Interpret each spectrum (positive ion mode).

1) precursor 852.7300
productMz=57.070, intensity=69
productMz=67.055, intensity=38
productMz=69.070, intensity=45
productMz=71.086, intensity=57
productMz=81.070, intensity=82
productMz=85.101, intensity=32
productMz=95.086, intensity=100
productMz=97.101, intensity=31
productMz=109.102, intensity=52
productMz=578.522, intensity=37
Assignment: Small ions: 109.102 C8H13+, 97.101 C7H13+, 95.086 C7H11+, 85.101 C6H13+, 81.070 C6H9+, 71.086 C5H11+, 69.070 C5H9+, 67.055 C5H7+, 57.070 C4H9+. No formula scored well. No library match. It comes off at 3.7 min.

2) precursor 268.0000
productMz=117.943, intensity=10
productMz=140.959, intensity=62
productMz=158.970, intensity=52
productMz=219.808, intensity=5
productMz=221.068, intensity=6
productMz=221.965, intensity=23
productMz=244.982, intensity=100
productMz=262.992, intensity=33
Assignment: Likely inorganic or metal-containing ion. Estimated probability 0.80. It comes off at 3.7 min.

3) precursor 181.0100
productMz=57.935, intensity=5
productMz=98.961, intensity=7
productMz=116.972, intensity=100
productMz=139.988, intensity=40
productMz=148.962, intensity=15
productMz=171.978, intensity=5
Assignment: Likely inorganic or metal-containing ion. Estimated probability 0.80. It comes off at 3.7 min.

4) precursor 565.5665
productMz=71.086, intensity=3
productMz=281.295, intensity=30, assignment=C18H37N2+
productMz=282.279, intensity=100, assignment=C18H36NO+
productMz=283.281, intensity=4
productMz=299.306, intensity=22, assignment=C18H39N2O+
productMz=309.325, intensity=28
productMz=310.310, intensity=90
productMz=311.314, intensity=5
productMz=327.336, intensity=23
productMz=328.340, intensity=3
Assignment: Tentatively N-[2-(hexadecanoylamino)ethyl]octadecanamide, CCCCCCCCCCCCCCCCCC(=O)NCCNC(=O)CCCCCCCCCCCCCCC or a related isomer (C36H72N2O2, [M+H]+). Class: Fatty Acyls. Estimated probability 0.52. It comes off at 3.7 min.
Chance of each structure for C36H72N2O2 [M+H]+: N-[2-(hexadecanoylamino)ethyl]octadecanamide, CCCCCCCCCCCCCCCCCC(=O)NCCNC(=O)CCCCCCCCCCCCCCC, p=43%; none of these, p=57%

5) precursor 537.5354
productMz=57.070, intensity=5, assignment=C4H9+
productMz=67.054, intensity=4
productMz=115.101, intensity=5
productMz=281.296, intensity=36, assignment=C18H37N2+
productMz=282.279, intensity=100, assignment=C18H36NO+
productMz=283.283, intensity=7
productMz=299.306, intensity=25, assignment=C18H39N2O+
productMz=394.882, intensity=5
productMz=463.255, intensity=5
Assignment: Tentatively N-[2-(hexadecanoylamino)ethyl]hexadecanamide, CCCCCCCCCCCCCCCC(=O)NCCNC(=O)CCCCCCCCCCCCCCC or a related isomer (C34H68N2O2, [M+H]+). Class: Fatty Acyls. Estimated probability 0.50. It comes off at 3.7 min.
Chance of each structure for C34H68N2O2 [M+H]+: N-[2-(hexadecanoylamino)ethyl]hexadecanamide, CCCCCCCCCCCCCCCC(=O)NCCNC(=O)CCCCCCCCCCCCCCC, p=39%; none of these, p=61%

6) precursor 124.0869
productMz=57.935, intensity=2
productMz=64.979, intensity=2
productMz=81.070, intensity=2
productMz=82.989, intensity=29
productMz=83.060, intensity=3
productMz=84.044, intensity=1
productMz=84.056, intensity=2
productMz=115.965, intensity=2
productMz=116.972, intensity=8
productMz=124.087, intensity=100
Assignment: Likely formula C6H9N3 ([M+H]+, ion C6H10N3+). It comes off at 3.8 min.

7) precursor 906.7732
productMz=67.055, intensity=64, assignment=C5H7+
productMz=69.070, intensity=53, assignment=C5H9+
productMz=71.086, intensity=70, assignment=C5H11+
productMz=81.070, intensity=100, assignment=C6H9+
productMz=83.086, intensity=55, assignment=C6H11+
productMz=93.070, intensity=45, assignment=C7H9+
productMz=95.086, intensity=92, assignment=C7H11+
productMz=109.101, intensity=55, assignment=C8H13+
productMz=121.101, intensity=44, assignment=C9H13+
productMz=277.216, intensity=64, assignment=C18H29O2+
Assignment: Tentative composition C55H104NO8+. It comes off at 3.8 min.

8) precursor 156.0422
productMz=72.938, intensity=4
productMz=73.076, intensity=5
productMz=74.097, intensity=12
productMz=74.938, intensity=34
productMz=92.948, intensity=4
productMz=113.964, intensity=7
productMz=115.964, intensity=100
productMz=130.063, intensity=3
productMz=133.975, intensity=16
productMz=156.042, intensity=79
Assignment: Likely inorganic or metal-containing ion. Estimated probability 0.80. It comes off at 3.8 min.

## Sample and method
Mass spectrometer: Q Exactive
Run type: blank
Dataset: ABX 3D Mouse Plates 22-28
Repository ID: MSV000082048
